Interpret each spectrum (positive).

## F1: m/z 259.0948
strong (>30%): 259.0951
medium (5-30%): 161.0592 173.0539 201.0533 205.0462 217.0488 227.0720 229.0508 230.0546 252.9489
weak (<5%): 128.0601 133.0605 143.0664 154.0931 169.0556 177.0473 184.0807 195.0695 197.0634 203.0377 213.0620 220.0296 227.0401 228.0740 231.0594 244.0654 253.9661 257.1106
Ion formula C15H15O4+; adduct and structure open. Retention 4.4 min.

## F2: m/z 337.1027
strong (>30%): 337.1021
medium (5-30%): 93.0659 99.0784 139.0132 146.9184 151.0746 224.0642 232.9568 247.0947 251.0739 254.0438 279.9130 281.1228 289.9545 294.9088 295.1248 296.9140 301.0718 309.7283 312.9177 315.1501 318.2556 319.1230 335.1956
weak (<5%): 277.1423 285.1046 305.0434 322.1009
Ion formula probably C18H18NaO5+. Another ion of the same compound would help confirm this. Retention 4.4 min.

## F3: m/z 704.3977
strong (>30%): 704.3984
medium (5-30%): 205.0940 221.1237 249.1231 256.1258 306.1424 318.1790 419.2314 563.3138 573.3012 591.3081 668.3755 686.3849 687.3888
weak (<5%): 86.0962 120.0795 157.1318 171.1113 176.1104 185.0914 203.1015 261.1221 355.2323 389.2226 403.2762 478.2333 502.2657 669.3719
Ion C34H54N7O9+, likely [M+H]+ of C34H53N7O9; structure open. Class: Carboxylic acids and derivatives. (p = 0.83). Retention 4.4 min.
Peak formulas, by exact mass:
  704.3984: C34H54N7O9+ precursor
  686.3849: C34H52N7O8+ loss of H2O
  668.3755: C34H50N7O7+ loss of 2 H2O
  502.2657: C25H36N5O6+
  318.1790: C17H24N3O3+
  261.1221: C14H17N2O3+
  249.1231: C13H17N2O3+
  221.1237: C7H17N4O4+
  185.0914: C8H13N2O3+
  171.1113: C8H15N2O2+
  157.1318: C8H17N2O+
  120.0795: C8H10N+
  86.0962: C5H12N+

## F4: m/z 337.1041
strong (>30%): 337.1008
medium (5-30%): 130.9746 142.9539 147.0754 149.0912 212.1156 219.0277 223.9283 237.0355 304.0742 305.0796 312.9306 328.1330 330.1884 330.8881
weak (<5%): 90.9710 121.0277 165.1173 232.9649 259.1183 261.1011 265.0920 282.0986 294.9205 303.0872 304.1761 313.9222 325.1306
Ion formula probably C18H18NaO5+. Another ion of the same compound would help confirm this. Retention 4.4 min.

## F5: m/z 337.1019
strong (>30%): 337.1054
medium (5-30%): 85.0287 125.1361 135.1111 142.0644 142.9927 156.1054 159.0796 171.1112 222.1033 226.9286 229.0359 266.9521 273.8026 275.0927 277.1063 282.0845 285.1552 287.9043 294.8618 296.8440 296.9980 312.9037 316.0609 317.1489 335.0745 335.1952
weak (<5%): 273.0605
Ion formula probably C18H18NaO5+. Another ion of the same compound would help confirm this. Retention 4.5 min.

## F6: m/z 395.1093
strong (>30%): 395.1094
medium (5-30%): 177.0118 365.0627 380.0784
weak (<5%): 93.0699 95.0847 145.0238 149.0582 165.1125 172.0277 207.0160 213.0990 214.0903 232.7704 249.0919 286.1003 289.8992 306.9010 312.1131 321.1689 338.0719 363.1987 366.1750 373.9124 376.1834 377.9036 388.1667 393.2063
Ion formula probably C20H20NaO7+. Retention 4.5 min.

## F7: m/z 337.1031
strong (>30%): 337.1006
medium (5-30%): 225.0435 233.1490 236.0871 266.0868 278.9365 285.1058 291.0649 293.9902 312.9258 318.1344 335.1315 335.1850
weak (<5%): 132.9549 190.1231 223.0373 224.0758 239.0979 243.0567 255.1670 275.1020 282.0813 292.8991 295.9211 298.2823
Ion formula probably C18H18NaO5+. Another ion of the same compound would help confirm this. Retention 4.5 min.

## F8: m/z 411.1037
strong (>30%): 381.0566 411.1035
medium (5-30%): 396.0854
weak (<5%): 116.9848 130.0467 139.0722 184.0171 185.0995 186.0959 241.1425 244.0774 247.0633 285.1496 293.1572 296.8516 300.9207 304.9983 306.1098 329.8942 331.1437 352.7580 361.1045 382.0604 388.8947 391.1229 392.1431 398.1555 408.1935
Ion C20H20NaO8+, likely [M+Na]+ of C20H20O8; structure open. Class: Flavonoids. (p = 0.85). Retention 4.5 min.
Peak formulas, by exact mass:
  411.1035: C20H20NaO8+ precursor
  381.0566: C18H14NaO8+ loss of C2H6
  139.0722: C6H12NaO2+

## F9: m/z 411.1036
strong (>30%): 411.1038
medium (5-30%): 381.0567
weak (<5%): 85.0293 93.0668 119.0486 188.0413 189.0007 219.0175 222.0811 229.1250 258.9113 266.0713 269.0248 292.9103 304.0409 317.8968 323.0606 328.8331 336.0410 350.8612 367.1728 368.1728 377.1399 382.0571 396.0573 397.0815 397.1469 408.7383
Ion formula probably C20H20NaO8+. (p = 0.87). Retention 4.6 min.
Peak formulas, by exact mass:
  411.1038: C20H20NaO8+ precursor
  381.0567: C18H14NaO8+ loss of C2H6
  119.0486: C8H7O+

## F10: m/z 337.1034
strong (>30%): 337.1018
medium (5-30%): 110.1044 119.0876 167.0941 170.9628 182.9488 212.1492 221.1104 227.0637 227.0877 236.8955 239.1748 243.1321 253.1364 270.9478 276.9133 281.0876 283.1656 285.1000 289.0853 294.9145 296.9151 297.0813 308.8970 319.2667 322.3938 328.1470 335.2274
Ion formula C18H18NaO5+; adduct and structure open. Another ion of the same compound would help confirm this. Retention 4.6 min.

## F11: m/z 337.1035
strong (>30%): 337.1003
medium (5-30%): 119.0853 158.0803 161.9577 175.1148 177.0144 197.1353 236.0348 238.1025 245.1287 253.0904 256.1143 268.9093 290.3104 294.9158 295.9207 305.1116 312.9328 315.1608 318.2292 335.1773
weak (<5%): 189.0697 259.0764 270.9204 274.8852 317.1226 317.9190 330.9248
Ion formula C18H18NaO5+; adduct and structure open. Another ion of the same compound would help confirm this. Retention 4.6 min.

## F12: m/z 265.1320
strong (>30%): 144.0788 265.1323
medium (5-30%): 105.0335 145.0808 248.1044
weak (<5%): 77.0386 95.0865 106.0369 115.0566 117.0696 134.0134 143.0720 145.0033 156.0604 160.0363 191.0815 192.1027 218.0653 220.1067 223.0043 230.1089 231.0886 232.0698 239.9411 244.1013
[M+H]+ of C17H16N2O, probably N-[2-(1H-indol-3-yl)ethyl]benzamide, O=C(NCCc1c[nH]c2ccccc12)c1ccccc1. Class: Indoles and derivatives. (p = 0.71). Retention 4.7 min.
Peak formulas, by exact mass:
  265.1323: C17H17N2O+ precursor
  248.1044: C17H14NO+ loss of NH3
  144.0788: C10H10N+
  105.0335: C7H5O+ benzoyl
Possible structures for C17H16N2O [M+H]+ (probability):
  N-[2-(1H-indol-3-yl)ethyl]benzamide, O=C(NCCc1c[nH]c2ccccc12)c1ccccc1: 0.71
  not listed: 0.29

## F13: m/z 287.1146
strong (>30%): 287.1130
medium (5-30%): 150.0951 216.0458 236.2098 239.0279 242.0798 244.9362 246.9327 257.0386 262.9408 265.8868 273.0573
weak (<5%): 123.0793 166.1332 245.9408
Ion formula C17H16N2NaO+; adduct and structure open. Another ion of the same compound would help confirm this. Retention 4.7 min.

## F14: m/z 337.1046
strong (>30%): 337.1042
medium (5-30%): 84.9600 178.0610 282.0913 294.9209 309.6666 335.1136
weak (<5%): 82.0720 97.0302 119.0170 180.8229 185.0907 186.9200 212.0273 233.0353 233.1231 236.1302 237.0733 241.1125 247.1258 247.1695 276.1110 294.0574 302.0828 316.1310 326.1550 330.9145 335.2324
Ion formula C18H18NaO5+; adduct and structure open. Another ion of the same compound would help confirm this. Retention 4.7 min.

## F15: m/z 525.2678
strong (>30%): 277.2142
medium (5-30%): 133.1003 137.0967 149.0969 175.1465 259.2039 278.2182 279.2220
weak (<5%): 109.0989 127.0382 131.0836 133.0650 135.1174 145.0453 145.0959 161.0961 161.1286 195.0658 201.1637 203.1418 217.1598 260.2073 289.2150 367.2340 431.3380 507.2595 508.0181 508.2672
Ion formula probably C27H41O10+. This spectrum alone may not be enough to confirm it. (p = 0.70). Retention 4.7 min.
Peak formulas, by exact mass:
  277.2142: C18H29O2+
  259.2039: C18H27O+
  175.1465: C13H19+
  133.1003: C10H13+
  131.0836: C10H11+

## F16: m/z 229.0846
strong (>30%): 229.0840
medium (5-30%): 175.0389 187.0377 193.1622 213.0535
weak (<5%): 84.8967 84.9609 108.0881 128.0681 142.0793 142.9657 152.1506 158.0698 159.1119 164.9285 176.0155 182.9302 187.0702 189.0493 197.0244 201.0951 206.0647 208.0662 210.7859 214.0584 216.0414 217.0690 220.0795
Ion formula probably C14H13O3+. Retention 4.7 min.

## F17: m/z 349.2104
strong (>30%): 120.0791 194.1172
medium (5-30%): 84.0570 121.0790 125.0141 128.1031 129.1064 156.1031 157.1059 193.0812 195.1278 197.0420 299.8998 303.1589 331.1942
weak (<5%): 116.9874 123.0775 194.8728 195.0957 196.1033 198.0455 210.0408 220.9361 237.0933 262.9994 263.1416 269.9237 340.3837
Ion C19H29N2O4+, likely [M+H]+ of C19H28N2O4; structure open. (p = 0.84). Retention 4.7 min.
Peak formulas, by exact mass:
  303.1589: C18H23O4+ loss of CH6N2
  194.1172: C11H16NO2+
  120.0791: C8H10N+
Possible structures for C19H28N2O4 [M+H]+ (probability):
  CCOC(=O)C(Cc1ccccc1)NC(=O)C(NC(C)=O)C(C)CC: 0.07
  CCOC(=O)C(Cc1ccccc1)NC(=O)C(C)NC(=O)C(C)(C)C: 0.06
  not listed: 0.87

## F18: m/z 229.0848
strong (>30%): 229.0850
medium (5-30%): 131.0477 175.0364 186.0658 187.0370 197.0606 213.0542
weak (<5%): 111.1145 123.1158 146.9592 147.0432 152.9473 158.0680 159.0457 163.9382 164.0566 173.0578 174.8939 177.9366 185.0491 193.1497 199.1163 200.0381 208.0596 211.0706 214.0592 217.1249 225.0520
Ion formula C14H13O3+; adduct and structure open. Retention 4.7 min.

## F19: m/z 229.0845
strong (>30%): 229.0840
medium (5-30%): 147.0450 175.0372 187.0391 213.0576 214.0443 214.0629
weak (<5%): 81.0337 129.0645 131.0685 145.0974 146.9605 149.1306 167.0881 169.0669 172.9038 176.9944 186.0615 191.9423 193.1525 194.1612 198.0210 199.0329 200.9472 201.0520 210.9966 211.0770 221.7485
Ion formula probably C14H13O3+. Retention 4.8 min.

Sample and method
Organism or sample type: Citrus sinensis
Instrument: maXis 4G
Study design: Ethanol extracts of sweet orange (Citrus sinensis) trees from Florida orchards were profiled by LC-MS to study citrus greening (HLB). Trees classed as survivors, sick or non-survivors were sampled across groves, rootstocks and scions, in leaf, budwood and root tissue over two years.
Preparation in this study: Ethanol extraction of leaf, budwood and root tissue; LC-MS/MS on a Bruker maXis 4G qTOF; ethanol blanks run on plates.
Run details: genotype: rootstock Swingle; strain: Valencia scion; material: Roots; setting: orchard grove; extract: ethanol; disease rating: 3
Project: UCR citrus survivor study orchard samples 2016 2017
